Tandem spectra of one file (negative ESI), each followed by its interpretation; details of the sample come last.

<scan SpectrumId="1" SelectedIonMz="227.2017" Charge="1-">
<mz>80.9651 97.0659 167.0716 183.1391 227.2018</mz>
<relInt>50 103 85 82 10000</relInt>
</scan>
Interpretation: Ion C14H27O2-, likely [M-H]- of C14H28O2; structure open. It comes off at 305 s.
Fragment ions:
  227.2018 C14H27O2- (precursor)
  183.1391 C11H19O2- (C3H8 lost)
  97.0659 C6H9O- (C8H18O lost)

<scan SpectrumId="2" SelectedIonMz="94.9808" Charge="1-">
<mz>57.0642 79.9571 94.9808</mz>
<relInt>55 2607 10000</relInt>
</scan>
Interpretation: Best ion formula, uncertain: CH3O3S-. Class: Organic sulfonic acids and derivatives. It comes off at 299 s.
Structure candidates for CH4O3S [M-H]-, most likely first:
  16% Methanesulfonic acid, CS(=O)(=O)O
  84% none of these

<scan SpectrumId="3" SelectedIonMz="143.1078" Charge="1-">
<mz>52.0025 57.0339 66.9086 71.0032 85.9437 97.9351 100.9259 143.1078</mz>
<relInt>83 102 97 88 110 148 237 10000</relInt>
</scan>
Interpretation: Best ion formula, uncertain: C8H15O2-. It comes off at 306 s.

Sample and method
Organism or sample type: Mus musculus
Mass spectrometer: Thermo Exactive Plus Orbitrap
Treatment: LPS
Method: HILIC, negative mode
Material: bone marrow-derived macrophages
Time: 9 h
Genotype: wild type
Run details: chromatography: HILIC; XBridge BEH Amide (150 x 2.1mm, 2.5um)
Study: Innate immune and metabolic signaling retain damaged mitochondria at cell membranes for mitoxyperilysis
